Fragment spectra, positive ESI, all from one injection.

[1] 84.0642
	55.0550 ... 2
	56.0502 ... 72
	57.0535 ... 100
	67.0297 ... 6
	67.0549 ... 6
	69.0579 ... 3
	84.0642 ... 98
Neutral losses: HCN to 57.0535. Formula: undetermined. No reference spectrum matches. It comes off at 11.9 min.

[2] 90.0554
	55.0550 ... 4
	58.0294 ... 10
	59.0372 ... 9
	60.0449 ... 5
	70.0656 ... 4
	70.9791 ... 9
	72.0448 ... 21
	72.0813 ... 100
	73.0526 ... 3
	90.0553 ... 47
Best ion formula, uncertain: C3H8NO2+. It comes off at 12.0 min.

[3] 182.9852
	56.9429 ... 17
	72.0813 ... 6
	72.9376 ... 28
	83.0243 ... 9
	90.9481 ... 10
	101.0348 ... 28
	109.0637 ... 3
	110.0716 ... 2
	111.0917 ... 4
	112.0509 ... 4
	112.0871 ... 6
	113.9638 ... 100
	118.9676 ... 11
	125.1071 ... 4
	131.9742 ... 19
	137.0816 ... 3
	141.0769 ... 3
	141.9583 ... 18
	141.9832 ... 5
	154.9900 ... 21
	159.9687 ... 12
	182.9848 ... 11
Likely iron adduct ion: FeC5H7N2O2+. It comes off at 11.9 min.

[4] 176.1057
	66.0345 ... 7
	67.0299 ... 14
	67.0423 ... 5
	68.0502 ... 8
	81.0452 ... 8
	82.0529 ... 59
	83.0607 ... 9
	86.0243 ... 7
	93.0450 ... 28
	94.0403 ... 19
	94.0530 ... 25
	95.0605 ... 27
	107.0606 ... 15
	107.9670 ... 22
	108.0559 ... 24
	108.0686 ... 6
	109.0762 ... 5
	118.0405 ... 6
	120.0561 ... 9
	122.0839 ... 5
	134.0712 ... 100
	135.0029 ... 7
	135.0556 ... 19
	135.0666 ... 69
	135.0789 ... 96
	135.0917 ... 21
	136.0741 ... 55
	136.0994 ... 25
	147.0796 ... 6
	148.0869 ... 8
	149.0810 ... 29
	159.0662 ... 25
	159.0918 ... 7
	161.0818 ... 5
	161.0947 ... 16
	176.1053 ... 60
Best ion formula, uncertain: C11H14NO+. The call may need more than this one scan. It comes off at 12.0 min.

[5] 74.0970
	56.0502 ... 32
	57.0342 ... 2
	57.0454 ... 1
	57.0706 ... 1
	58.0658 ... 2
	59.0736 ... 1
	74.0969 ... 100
Best ion formula, uncertain: C4H12N+. It comes off at 11.8 min.

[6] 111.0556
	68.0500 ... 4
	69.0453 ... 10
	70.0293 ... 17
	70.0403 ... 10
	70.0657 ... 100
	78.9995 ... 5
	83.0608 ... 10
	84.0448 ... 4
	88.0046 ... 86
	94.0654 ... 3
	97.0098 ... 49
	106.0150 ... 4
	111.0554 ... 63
Best ion formula, uncertain: C5H7N2O+. This ion alone may not settle the call. It comes off at 12.0 min.

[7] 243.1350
	52.0527 ... 4
	68.0500 ... 5 C4H6N+
	70.9588 ... 13
	83.0607 ... 3
	93.0449 ... 7 C5H5N2+
	95.0610 ... 6 C5H7N2+
	110.0714 ... 5
	120.0555 ... 18
	121.0635 ... 6
	122.0712 ... 4
	134.0714 ... 14
	135.0670 ... 3
	146.0712 ... 3
	148.0871 ... 4
	149.0818 ... 4
	160.0851 ... 4
	161.0821 ... 100 C7H13O4+ (loss of C4H6N2)
	163.0972 ... 5 C7H15O4+ (loss of C4H4N2)
	173.0826 ... 5
	175.0972 ... 6 C8H15O4+ (loss of C3H4N2)
	179.0925 ... 21
	185.0824 ... 4
	201.1125 ... 5 C10H17O4+ (loss of CH2N2)
	202.1083 ... 63 C9H16NO4+ (loss of C2H3N)
	203.1170 ... 7
	204.8515 ... 3
	216.1239 ... 5 C10H18NO4+ (loss of HCN)
	220.1188 ... 41
	243.1345 ... 54 C11H19N2O4+ precursor
Best ion formula, uncertain: C11H19N2O4+. The call may need more than this one scan. It comes off at 11.9 min.

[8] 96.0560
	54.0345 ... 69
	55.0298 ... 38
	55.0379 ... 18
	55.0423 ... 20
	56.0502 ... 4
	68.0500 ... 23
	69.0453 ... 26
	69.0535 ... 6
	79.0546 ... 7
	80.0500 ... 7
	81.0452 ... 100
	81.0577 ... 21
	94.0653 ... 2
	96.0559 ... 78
Best ion formula, uncertain: C4H6N3+. It comes off at 11.8 min.

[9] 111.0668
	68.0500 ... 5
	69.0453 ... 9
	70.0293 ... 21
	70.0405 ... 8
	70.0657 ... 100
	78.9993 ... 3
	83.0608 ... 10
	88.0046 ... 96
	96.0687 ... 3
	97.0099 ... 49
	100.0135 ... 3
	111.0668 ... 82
Best ion formula, uncertain: C4H7N4+. Possibly formed in the source. It comes off at 12.0 min.

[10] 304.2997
	58.0658 ... 31 C3H8N+
	90.9770 ... 2
	91.0546 ... 92 C7H7+
	113.0597 ... 7
	212.2371 ... 20 C14H30N+ (loss of C7H8)
	304.2991 ... 100 C21H38N+ precursor
[M]+ of C21H38N; a weak lead is Benzododecinium, CCCCCCCCCCCC[N+](C)(C)Cc1ccccc1 or something close to it. Class: Benzene and substituted derivatives. It comes off at 12.0 min.
Structure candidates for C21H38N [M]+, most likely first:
Benzododecinium, CCCCCCCCCCCC[N+](C)(C)Cc1ccccc1 (0.63)
not listed (0.37)

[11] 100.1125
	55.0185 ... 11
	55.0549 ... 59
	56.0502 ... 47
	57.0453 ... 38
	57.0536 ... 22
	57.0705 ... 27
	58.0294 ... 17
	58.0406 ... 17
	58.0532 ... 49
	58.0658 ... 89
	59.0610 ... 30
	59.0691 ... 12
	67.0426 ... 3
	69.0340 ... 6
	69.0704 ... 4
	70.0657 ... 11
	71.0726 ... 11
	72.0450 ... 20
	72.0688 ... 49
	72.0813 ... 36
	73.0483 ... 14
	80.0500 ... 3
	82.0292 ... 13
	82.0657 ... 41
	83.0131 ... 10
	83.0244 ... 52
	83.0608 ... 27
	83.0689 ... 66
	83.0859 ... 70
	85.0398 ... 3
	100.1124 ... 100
Likely formula C6H13N ([M+H]+, ion C6H14N+). It comes off at 11.9 min.

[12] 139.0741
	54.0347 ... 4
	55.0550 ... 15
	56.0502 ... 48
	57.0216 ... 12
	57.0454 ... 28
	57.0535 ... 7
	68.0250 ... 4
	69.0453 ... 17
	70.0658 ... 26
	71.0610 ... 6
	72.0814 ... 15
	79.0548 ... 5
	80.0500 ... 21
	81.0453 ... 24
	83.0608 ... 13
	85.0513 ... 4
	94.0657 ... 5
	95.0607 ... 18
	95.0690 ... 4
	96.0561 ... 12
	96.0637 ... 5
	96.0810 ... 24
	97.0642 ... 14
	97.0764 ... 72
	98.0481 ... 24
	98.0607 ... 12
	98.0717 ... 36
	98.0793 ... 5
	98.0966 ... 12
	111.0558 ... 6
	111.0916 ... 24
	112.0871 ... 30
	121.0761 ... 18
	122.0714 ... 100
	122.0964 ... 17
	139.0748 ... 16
Neutral losses: C2H2O to 97.0642. Small ions: 111.0558 C5H7N2O+, 98.0607 C5H8NO+, 97.0764 C5H9N2+, 95.0607 C5H7N2+, 83.0608 C4H7N2+, 81.0453 C4H5N2+, 80.0500 C5H6N+, 72.0814 C4H10N+, 71.0610 C3H7N2+, 70.0658 C4H8N+, 69.0453 C3H5N2+, 55.0550 C4H7+. Often a marker: 70.0658 (proline immonium); isomers are possible. Formula: undetermined. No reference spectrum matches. It comes off at 12.0 min.

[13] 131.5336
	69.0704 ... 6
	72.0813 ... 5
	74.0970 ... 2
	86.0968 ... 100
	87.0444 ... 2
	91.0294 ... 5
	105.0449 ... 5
Formula: undetermined. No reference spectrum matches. It comes off at 11.9 min.

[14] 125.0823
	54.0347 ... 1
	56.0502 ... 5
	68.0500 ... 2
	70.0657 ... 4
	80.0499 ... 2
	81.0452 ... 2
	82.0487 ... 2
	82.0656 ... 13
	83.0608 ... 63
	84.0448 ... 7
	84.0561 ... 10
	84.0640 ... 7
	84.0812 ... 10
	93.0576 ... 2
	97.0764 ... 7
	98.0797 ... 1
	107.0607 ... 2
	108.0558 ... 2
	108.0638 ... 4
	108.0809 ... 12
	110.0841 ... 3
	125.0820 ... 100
Small ions: 108.0809 C7H10N+, 97.0764 C5H9N2+, 84.0812 C5H10N+, 84.0448 C4H6NO+, 83.0608 C4H7N2+, 82.0656 C5H8N+, 70.0657 C4H8N+, 56.0502 C3H6N+. Often a marker: 84.0812 (lysine or pipecolate immonium); isomers are possible. Candidate ion formulas, none certain: C5H9N4+, score 0.48. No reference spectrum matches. It comes off at 12.0 min.

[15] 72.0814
	53.0393 ... 1
	54.0345 ... 1
	55.0186 ... 6
	55.0549 ... 28 C4H7+ (loss of NH3)
	56.0502 ... 2 C3H6N+ (loss of CH4)
	57.0580 ... 11
	70.0656 ... 1
	72.0813 ... 100 C4H10N+ precursor
Likely formula C4H9N ([M+H]+, ion C4H10N+). It comes off at 11.9 min.
Structure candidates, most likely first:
Pyrrolidine, C1CCNC1 as [M+H]+ (0.42)
1-amino-2-methylpropan-2-ol, CC(C)(O)CN as [M+H-H2O]+ (0.05)
not listed (0.53)

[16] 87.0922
	59.0610 ... 22 C2H7N2+ (loss of C2H4)
	60.0450 ... 6
	70.0657 ... 47 C4H8N+ (loss of NH3)
	87.0921 ... 100 C4H11N2+ precursor
Likely formula C4H10N2 ([M+H]+, ion C4H11N2+). It comes off at 12.1 min.

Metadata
Acquired on: Q Exactive Plus
Sample: method: C18 reverse phase, positive mode, Q Exactive Plus; extract: methanol/dichloromethane/ethyl acetate/acetonitrile 1:1:1:1; material: backyard soil
Dataset: Universtiy of Oklahoma USA soils 2019
